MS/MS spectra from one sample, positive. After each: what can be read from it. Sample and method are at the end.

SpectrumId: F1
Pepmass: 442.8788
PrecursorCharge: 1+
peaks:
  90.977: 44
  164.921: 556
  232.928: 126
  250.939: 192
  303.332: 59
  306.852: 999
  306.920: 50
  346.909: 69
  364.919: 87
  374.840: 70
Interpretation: Reads as inorganic or metal-containing ion. Confidence 0.80. Observed at 0.7 min.

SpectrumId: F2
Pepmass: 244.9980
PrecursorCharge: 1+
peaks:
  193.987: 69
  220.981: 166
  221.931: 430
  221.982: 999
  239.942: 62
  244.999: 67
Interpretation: Reads as inorganic or metal-containing ion. Confidence 0.80. Observed at 0.7 min.

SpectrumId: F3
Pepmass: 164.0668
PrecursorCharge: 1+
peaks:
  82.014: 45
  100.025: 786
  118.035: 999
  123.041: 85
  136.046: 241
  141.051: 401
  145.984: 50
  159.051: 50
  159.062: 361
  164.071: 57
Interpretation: Likely magnesium adduct ion: MgC6H10N3O+. Confidence 0.65. Observed at 0.7 min.

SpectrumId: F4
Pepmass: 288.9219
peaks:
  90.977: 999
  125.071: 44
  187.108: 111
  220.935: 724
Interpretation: Reads as inorganic or metal-containing ion. Confidence 0.65. Observed at 0.7 min.

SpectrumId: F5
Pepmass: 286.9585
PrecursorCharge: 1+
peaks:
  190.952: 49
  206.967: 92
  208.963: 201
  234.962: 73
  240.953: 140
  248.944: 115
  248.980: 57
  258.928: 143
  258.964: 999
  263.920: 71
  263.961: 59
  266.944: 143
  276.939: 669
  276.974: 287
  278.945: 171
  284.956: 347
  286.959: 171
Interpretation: Reads as inorganic or metal-containing ion. Confidence 0.80. Observed at 0.7 min.

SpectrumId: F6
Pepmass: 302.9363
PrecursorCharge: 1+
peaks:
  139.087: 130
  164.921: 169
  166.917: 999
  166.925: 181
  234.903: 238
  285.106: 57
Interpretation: Reads as inorganic or metal-containing ion. Confidence 0.80. Observed at 0.7 min.

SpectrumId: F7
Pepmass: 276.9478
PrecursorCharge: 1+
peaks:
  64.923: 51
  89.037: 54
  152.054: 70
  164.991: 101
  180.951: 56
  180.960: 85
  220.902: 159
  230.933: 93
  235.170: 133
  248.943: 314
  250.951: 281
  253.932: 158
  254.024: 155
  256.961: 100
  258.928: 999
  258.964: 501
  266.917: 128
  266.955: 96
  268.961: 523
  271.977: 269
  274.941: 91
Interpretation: Reads as inorganic or metal-containing ion. Confidence 0.80. Observed at 0.7 min.

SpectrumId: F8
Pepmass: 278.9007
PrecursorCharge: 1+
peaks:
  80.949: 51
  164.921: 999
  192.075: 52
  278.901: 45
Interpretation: Reads as inorganic or metal-containing ion. Confidence 0.80. Observed at 0.7 min.

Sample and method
Listed for the study as a whole: Synechococcus, environmental samples
MS platform: Orbitrap QExactive HF
Preparation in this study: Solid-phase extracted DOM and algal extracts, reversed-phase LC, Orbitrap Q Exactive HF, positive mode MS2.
Material: marine DOM
Dataset: DOM Interlab-LCMS 2021 - lab15
Tags: DOM, Interlab Study
Accession: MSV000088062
